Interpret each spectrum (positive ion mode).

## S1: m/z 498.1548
153.0574 238 C5H13O3S+
154.0628 125
177.0066 41
185.0830 999 C9H13O4+
186.0882 58
197.0825 56
206.0628 40
209.0811 55
227.0933 101
251.0922 37
259.0616 46
268.0728 65
281.1047 41
301.0666 40
313.0636 40
317.0883 87
337.1108 59
403.0948 74
Assignment: Ion formula probably C19H29N3NaO9S+. Another ion of the same compound would help confirm this. RT 2.5 min.

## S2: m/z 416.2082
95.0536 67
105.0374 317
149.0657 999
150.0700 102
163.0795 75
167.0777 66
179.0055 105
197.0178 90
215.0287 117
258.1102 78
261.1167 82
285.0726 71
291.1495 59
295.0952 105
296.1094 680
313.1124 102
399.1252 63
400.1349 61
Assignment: Ion formula probably C23H30NO6+. Another ion of the same compound would help confirm this. Much of the strong signal is not assigned to this ion. RT 4.5 min.

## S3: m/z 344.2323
89.0604 316 C4H9O2+
95.0511 51 C6H7O+
105.0345 919 C7H5O+
106.0380 93
133.0883 432
153.0610 70
163.0767 999 C10H11O2+
164.0804 122
177.1167 100
185.0843 86
327.2032 52 C14H31O8+ loss of NH3
328.2111 53
Assignment: Ion formula probably C14H34NO8+. RT 2.6 min.

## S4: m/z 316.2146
84.0832 25
95.0505 23
102.0926 212 C5H12NO+
105.0350 330 C7H5O+
106.0386 39
115.0410 34
123.1184 83 C9H15+
128.1079 30
149.0611 999 C9H9O2+
150.0638 124
259.1168 55
316.2136 44 C16H30NO5+ (precursor)
Assignment: Likely formula C16H29NO5 ([M+H]+, ion C16H30NO5+). A better scan would help confirm this. RT 2.4 min.
Candidates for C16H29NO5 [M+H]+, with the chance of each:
  COC(=O)CCC(=O)OCCN1C(C)(C)CC(O)CC1(C)C 0.09
  CC1(C)CC(OC(=O)CCCC(=O)O)CC(C)(C)N1CCO (in silico) 0.03
  something else 0.88

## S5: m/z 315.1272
105.0352 325 C7H5O+
106.0387 34
149.0615 999 C9H9O2+
150.0657 102
Assignment: Likely Diethylene glycol dibenzoate, O=C(OCCOCCOC(=O)c1ccccc1)c1ccccc1 or a close isomer (C18H18O5, [M+H]+). RT 2.6 min.
Candidates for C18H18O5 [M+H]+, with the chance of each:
  Diethylene glycol dibenzoate, O=C(OCCOCCOC(=O)c1ccccc1)c1ccccc1 0.48
  something else 0.52

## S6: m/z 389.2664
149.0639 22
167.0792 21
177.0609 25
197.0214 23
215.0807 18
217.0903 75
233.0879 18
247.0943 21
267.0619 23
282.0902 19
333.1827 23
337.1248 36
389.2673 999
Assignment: Ion formula C24H37O4+; adduct and structure open. A better scan would help confirm this. RT 4.2 min.

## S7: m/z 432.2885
89.0620 590
90.0659 85
105.0351 71 C7H5O+
133.0887 999
134.0935 107
177.1156 411
178.1192 63
213.0514 49
221.1433 91
249.0698 117
265.1688 51
269.0954 51
415.2663 143
416.2606 60
Assignment: Ion formula probably C24H38N3O4+. A better scan would help confirm this. RT 3.0 min.

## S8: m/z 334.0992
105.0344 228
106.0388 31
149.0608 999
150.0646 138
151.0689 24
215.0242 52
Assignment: Unassigned. RT 2.2 min.

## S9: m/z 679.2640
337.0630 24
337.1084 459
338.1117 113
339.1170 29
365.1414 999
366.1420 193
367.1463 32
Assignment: Candidate ion formulas, none certain: C33H43O15+ (100% of fragment height). RT 2.7 min.

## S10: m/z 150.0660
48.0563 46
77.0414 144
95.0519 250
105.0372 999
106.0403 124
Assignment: Likely formula C7H7N3O ([M+H]+, ion C7H8N3O+). Much of the strong signal is not assigned to this ion. RT 2.9 min.

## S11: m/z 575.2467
261.1194 305
262.1256 62
335.1964 27
337.1173 999 C13H21O10+
338.1213 229
339.1216 22
365.1501 48
Assignment: Ion formula probably C28H40NaO11+. Another ion of the same compound would help confirm this. RT 4.4 min.

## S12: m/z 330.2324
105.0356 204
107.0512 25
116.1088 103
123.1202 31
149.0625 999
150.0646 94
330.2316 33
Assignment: Ion formula probably C16H30N3O4+. The selected precursor is its M+2 isotope peak. RT 2.9 min.

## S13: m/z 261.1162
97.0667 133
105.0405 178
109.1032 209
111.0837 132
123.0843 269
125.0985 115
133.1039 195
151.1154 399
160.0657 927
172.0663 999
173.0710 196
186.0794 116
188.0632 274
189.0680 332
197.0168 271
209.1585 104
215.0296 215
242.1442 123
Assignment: Fragments with one fitting formula: 109.1032 C8H13+, 97.0667 C6H9O+. RT 3.4 min.

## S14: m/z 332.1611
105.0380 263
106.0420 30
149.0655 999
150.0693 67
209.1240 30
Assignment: Ion formula probably C17H22N3O4+. Another ion of the same compound would help confirm this. Much of the strong signal is not assigned to this ion. RT 4.3 min.

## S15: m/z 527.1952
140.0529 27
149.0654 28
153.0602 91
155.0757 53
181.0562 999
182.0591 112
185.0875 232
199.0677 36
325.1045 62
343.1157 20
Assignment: Candidate ion formulas, none certain: C25H37O8P2+ (94% of fragment height). RT 3.8 min.

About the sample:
Species: Homo sapiens
MS platform: maXis
Preparation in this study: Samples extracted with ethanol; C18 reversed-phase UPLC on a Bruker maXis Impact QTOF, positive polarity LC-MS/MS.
Run details: clinical group: healthy late preterm infant; material: skin swab; method: C18 RP-UPLC maXis Impact positive mode
